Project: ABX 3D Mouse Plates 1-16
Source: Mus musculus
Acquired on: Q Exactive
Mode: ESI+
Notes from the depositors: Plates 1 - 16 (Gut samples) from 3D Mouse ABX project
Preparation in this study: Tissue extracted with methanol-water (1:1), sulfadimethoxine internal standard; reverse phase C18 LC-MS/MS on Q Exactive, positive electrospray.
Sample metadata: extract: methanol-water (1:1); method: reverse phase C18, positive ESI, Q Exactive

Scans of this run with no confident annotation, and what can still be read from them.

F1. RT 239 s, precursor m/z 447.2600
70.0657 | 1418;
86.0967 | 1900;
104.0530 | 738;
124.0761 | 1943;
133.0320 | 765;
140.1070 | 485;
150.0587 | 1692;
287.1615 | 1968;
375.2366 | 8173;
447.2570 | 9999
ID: By mass alone: 124.0761 C7H10NO+, 86.0967 C5H12N+, 70.0657 C4H8N+. Possible markers: 86.0967 (leucine or isoleucine immonium), 70.0657 (proline immonium). No confident formula. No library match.

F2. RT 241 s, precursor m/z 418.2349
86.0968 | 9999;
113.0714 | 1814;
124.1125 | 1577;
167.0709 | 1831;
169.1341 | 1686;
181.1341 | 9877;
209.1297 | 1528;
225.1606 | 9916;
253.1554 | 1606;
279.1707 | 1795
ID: By mass alone: 169.1341 C9H17N2O+, 124.1125 C8H14N+, 113.0714 C5H9N2O+, 86.0968 C5H12N+. Possible markers: 86.0968 (leucine or isoleucine immonium). Tentative formulas, best first: C22H32N3O5+, score 0.14. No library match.

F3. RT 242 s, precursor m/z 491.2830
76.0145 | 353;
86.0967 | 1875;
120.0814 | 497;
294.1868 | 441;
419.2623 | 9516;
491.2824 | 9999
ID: By mass alone: 120.0814 C8H10N+, 86.0967 C5H12N+. Possible markers: 86.0967 (leucine or isoleucine immonium). No confident formula. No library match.

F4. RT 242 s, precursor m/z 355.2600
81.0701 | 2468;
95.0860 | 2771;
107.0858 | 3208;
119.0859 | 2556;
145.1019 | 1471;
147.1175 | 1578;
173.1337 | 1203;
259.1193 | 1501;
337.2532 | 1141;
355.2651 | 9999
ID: By mass alone: 147.1175 C11H15+, 145.1019 C11H13+, 119.0859 C9H11+, 107.0858 C8H11+, 95.0860 C7H11+, 81.0701 C6H9+. No confident formula. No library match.

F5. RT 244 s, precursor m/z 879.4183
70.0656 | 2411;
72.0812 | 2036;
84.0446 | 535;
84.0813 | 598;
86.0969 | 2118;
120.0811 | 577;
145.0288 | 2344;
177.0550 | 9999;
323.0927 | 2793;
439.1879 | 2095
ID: By mass alone: 120.0811 C8H10N+, 86.0969 C5H12N+, 84.0813 C5H10N+, 84.0446 C4H6NO+, 72.0812 C4H10N+, 70.0656 C4H8N+. Possible markers: 86.0969 (leucine or isoleucine immonium), 70.0656 (proline immonium). No confident formula. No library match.

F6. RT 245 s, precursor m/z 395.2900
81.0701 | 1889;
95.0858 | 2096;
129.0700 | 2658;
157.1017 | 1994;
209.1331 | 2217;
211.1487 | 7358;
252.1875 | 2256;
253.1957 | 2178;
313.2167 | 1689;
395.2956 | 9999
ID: Tentative formulas, best first: C22H39N2O4+, score 0.89. The first would be C22H38N2O4 as [M+H]+. Under C22H39N2O4+: fragment formulas: 313.2167 C21H29O2+, 253.1957 C19H25+, 211.1487 C16H19+, 209.1331 C16H17+, 157.1017 C12H13+, 129.0700 C10H9+, 95.0858 C7H11+, 81.0701 C6H9+. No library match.

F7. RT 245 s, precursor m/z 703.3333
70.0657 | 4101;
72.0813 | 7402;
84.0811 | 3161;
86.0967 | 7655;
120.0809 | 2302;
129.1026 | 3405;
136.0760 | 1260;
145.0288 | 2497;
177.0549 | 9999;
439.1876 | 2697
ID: Ion C38H47N4O9+, likely [M+H]+ of C38H46N4O9; structure open. This scan alone may not settle the call.
Assigned peaks: m/z 70.0657 C4H8N+; m/z 72.0813 C4H10N+; m/z 84.0811 C5H10N+; m/z 86.0967 C5H12N+; m/z 120.0809 C8H10N+; m/z 129.1026 C6H13N2O+; m/z 136.0760 C8H10NO+; m/z 145.0288 C9H5O2+; m/z 177.0549 C10H9O3+; m/z 439.1876 C24H27N2O6+

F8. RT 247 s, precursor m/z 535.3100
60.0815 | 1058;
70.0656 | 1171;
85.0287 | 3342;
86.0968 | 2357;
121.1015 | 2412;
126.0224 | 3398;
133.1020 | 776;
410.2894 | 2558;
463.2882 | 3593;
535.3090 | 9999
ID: By mass alone: 133.1020 C10H13+, 121.1015 C9H13+, 86.0968 C5H12N+, 85.0287 C4H5O2+, 70.0656 C4H8N+, 60.0815 C3H10N+. Possible markers: 86.0968 (leucine or isoleucine immonium), 85.0287 (the acylcarnitine marker), 70.0656 (proline immonium). No confident formula. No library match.

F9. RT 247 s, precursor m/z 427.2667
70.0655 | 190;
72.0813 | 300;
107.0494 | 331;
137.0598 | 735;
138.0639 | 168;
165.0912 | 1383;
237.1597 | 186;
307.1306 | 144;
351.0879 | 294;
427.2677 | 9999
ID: By mass alone: 107.0494 C7H7O+, 72.0813 C4H10N+, 70.0655 C4H8N+. No confident formula. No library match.

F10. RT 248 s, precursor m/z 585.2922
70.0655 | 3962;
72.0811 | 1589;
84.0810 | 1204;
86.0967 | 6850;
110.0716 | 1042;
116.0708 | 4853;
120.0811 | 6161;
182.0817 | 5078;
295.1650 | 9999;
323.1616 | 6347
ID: Ion C30H41N4O8+, likely [M+H]+ of C30H40N4O8; structure open.
Assigned peaks: m/z 70.0655 C4H8N+; m/z 72.0811 C4H10N+; m/z 84.0810 C5H10N+; m/z 86.0967 C5H12N+; m/z 110.0716 C5H8N3+; m/z 116.0708 C5H10NO2+; m/z 120.0811 C8H10N+; m/z 182.0817 C9H12NO3+; m/z 295.1650 C15H23N2O4+; m/z 323.1616 C16H23N2O5+

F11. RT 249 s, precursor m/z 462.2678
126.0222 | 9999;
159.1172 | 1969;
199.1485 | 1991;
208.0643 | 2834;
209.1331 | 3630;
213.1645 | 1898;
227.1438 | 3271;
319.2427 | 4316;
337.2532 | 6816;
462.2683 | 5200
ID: Ion formula probably C26H40NO4S+.
Assigned peaks: m/z 126.0222 C2H8NO3S+; m/z 159.1172 C12H15+; m/z 199.1485 C15H19+; m/z 208.0643 C7H14NO4S+; m/z 209.1331 C16H17+; m/z 213.1645 C16H21+; m/z 227.1438 C16H19O+; m/z 319.2427 C24H31+; m/z 337.2532 C24H33O+; m/z 462.2683 precursor

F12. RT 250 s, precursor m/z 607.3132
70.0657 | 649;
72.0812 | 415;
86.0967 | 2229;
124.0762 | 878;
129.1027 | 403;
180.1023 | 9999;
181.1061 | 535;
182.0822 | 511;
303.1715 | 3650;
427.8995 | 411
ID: Ion C33H43N4O7+, likely [M+H]+ of C33H42N4O7; structure open. Class: Tetrapyrroles and derivatives. This scan alone may not settle the call.
Assigned peaks: m/z 70.0657 C4H8N+; m/z 72.0812 C4H10N+; m/z 86.0967 C5H12N+; m/z 124.0762 C7H10NO+; m/z 129.1027 C6H13N2O+; m/z 180.1023 C10H14NO2+; m/z 182.0822 C9H12NO3+; m/z 303.1715 C17H23N2O3+

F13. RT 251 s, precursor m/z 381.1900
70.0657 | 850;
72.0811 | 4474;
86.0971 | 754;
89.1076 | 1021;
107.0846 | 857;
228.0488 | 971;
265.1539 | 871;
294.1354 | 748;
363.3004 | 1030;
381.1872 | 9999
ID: By mass alone: 89.1076 C4H13N2+, 86.0971 C5H12N+, 72.0811 C4H10N+, 70.0657 C4H8N+. Possible markers: 86.0971 (leucine or isoleucine immonium), 70.0657 (proline immonium). No confident formula. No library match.

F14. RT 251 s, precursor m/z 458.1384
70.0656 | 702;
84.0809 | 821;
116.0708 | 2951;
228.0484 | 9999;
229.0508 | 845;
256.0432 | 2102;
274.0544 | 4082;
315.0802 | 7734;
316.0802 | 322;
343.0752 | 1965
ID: Ion formula probably C22H24N3O6S+. Class: Carboxylic acids and derivatives.
Assigned peaks: m/z 70.0656 C4H8N+; m/z 84.0809 C5H10N+; m/z 116.0708 C5H10NO2+; m/z 228.0484 C13H10NOS+; m/z 256.0432 C14H10NO2S+; m/z 274.0544 C14H12NO3S+; m/z 315.0802 C16H15N2O3S+; m/z 343.0752 C17H15N2O4S+
Ranked candidates for C22H23N3O6S [M+H]+: 0.16 O=C(NC(CO)C(=O)N1CCCC1C(=O)O)C1CSC(c2ccc3ccccc3c2O)=N1 (in silico); 0.84 none of these

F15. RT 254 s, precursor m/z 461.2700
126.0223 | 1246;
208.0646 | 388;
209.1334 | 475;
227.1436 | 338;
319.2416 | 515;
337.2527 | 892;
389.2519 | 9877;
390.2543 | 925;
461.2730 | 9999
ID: Ion C21H42NaO9+, likely [M+Na]+ of C21H42O9; structure open. This scan alone may not settle the call.
Assigned peaks: m/z 209.1334 C16H17+; m/z 389.2519 C18H38NaO7+ loss of C3H4O2; m/z 461.2730 precursor
Ranked candidates for C21H42O9 [M+Na]+: 0.28 CCCCCCOCCOCCOCCOCCOCCOCCOCCC(=O)O; 0.12 CC(O)COC(C)COC(C)COC(C)COC(C)COC(C)COCCC(=O)O; 0.60 none of these

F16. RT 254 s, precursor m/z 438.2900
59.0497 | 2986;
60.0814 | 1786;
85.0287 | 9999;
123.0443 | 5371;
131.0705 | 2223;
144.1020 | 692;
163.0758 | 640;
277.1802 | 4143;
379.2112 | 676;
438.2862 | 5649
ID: By mass alone: 131.0705 C6H11O3+, 123.0443 C7H7O2+, 85.0287 C4H5O2+, 60.0814 C3H10N+, 59.0497 C3H7O+. Possible markers: 85.0287 (the acylcarnitine marker). No confident formula. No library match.

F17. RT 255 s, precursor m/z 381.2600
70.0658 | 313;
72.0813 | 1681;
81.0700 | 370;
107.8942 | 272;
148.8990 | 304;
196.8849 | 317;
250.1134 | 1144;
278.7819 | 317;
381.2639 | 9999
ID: By mass alone: 81.0700 C6H9+, 72.0813 C4H10N+, 70.0658 C4H8N+. Possible markers: 70.0658 (proline immonium). No confident formula. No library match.

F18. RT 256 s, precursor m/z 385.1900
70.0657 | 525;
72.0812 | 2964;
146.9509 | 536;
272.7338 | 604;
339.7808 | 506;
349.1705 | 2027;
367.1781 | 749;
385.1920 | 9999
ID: Neutral losses: 2 H2O to 349.1705. By mass alone: 72.0812 C4H10N+, 70.0657 C4H8N+. Possible markers: 70.0657 (proline immonium). Tentative formulas, best first: C25H25N2O2+, score 0.20. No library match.

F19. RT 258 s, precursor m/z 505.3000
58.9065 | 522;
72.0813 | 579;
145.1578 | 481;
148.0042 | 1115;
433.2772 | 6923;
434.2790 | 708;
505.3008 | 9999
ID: Ion formula probably C23H46NaO10+. Another ion of the same compound would help confirm this.
Assigned peaks: m/z 433.2772 C20H42NaO8+ loss of C3H4O2; m/z 505.3008 precursor

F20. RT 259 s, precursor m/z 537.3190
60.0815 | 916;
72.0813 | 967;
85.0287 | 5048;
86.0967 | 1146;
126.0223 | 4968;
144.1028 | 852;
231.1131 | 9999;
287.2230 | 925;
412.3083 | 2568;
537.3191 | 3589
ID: By mass alone: 144.1028 C7H14NO2+, 86.0967 C5H12N+, 85.0287 C4H5O2+, 72.0813 C4H10N+, 60.0815 C3H10N+. Possible markers: 85.0287 (the acylcarnitine marker). Tentative formulas, best first: C28H45N2O8+, score 0.13. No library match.

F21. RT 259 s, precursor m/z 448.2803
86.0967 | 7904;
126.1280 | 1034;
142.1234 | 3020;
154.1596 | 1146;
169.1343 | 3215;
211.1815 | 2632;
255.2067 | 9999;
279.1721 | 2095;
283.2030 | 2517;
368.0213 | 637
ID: By mass alone: 169.1343 C9H17N2O+, 154.1596 C10H20N+, 142.1234 C8H16NO+, 126.1280 C8H16N+, 86.0967 C5H12N+. Possible markers: 86.0967 (leucine or isoleucine immonium). Tentative formulas, best first: C24H38N3O5+, score 0.49. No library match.

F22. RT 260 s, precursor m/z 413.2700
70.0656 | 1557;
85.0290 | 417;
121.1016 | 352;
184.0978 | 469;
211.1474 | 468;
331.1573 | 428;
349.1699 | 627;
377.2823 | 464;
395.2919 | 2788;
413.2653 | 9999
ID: By mass alone: 121.1016 C9H13+, 85.0290 C4H5O2+, 70.0656 C4H8N+. Possible markers: 70.0656 (proline immonium). No confident formula. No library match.

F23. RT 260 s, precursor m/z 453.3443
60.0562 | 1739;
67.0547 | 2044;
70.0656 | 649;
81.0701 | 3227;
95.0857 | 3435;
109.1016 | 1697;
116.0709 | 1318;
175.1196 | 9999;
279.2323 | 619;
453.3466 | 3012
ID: Ion formula probably C24H45N4O4+. This spectrum alone may not be enough to confirm it.
Assigned peaks: m/z 67.0547 C5H7+; m/z 70.0656 C4H8N+; m/z 81.0701 C6H9+; m/z 95.0857 C7H11+; m/z 109.1016 C8H13+; m/z 116.0709 C5H10NO2+; m/z 175.1196 C6H15N4O2+; m/z 279.2323 C18H31O2+; m/z 453.3466 precursor

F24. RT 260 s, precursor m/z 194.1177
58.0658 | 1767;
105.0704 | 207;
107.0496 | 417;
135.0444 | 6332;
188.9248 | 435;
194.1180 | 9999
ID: Tentatively (4-carboxyphenyl)methyl-trimethylazanium, C[N+](C)(C)Cc1ccc(C(=O)O)cc1 (C11H16NO2, [M]+).
Assigned peaks: m/z 58.0658 C3H8N+; m/z 107.0496 C7H7O+ loss of C4H9NO; m/z 135.0444 C8H7O2+ loss of C3H9N; m/z 194.1180 precursor
Ranked candidates for C11H16NO2 [M]+: 0.57 (4-carboxyphenyl)methyl-trimethylazanium, C[N+](C)(C)Cc1ccc(C(=O)O)cc1; 0.06 (3-carboxyphenyl)methyl-trimethylazanium, C[N+](C)(C)Cc1cccc(C(=O)O)c1; 0.37 none of these

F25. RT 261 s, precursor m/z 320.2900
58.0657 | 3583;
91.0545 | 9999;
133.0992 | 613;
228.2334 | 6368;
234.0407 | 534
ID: By mass alone: 91.0545 C7H7+, 58.0657 C3H8N+. Possible markers: 91.0545 (benzyl or tropylium). No confident formula. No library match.

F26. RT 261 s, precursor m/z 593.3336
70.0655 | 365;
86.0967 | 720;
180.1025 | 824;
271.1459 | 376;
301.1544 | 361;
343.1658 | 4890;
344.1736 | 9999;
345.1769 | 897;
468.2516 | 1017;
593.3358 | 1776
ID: Ion C33H45N4O6+, likely [M+H]+ of C33H44N4O6; structure open. Class: Tetrapyrroles and derivatives.
Assigned peaks: m/z 86.0967 C5H12N+; m/z 180.1025 C10H14NO2+; m/z 343.1658 C19H23N2O4+; m/z 344.1736 C19H24N2O4+•; m/z 468.2516 C26H34N3O5+; m/z 593.3358 precursor
Ranked candidates for C33H44N4O6 [M+H]+: 0.16 CCC1=C(C)C(Cc2[nH]c(C=C3N=C(CC4NC(=O)C(C)C4CC)C(C)=C3CCC(=O)O)c(CCC(=O)O)c2C)NC1=O (in silico); 0.84 none of these

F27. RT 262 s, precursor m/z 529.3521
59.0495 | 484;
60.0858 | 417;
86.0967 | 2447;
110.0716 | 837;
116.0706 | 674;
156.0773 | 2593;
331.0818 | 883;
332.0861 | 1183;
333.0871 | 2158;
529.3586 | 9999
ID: By mass alone: 156.0773 C6H10N3O2+, 116.0706 C5H10NO2+, 110.0716 C5H8N3+, 86.0967 C5H12N+, 59.0495 C3H7O+. Possible markers: 110.0716 (histidine immonium), 86.0967 (leucine or isoleucine immonium). No confident formula. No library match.

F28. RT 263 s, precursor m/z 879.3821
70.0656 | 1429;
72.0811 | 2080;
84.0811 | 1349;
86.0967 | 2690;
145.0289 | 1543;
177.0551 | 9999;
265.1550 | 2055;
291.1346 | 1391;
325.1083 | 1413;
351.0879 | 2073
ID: Ion formula probably C48H55N4O12+.
Assigned peaks: m/z 70.0656 C4H8N+; m/z 72.0811 C4H10N+; m/z 84.0811 C5H10N+; m/z 86.0967 C5H12N+; m/z 145.0289 C9H5O2+; m/z 177.0551 C10H9O3+; m/z 265.1550 C14H21N2O3+; m/z 291.1346 C15H19N2O4+

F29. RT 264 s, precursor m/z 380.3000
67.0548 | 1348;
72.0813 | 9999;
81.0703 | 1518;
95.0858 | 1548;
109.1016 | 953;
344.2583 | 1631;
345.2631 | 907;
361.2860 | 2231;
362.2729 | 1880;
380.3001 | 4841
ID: Ion formula probably C22H39N2O3+. What was isolated is the M+1 isotope of that ion.

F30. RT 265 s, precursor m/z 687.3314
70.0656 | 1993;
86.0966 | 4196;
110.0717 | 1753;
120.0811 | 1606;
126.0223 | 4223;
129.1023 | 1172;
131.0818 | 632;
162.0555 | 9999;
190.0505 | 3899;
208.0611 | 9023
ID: By mass alone: 131.0818 C5H11N2O2+, 120.0811 C8H10N+, 86.0966 C5H12N+, 70.0656 C4H8N+. Possible markers: 120.0811 (phenylalanine immonium), 86.0966 (leucine or isoleucine immonium), 70.0656 (proline immonium). No confident formula. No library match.
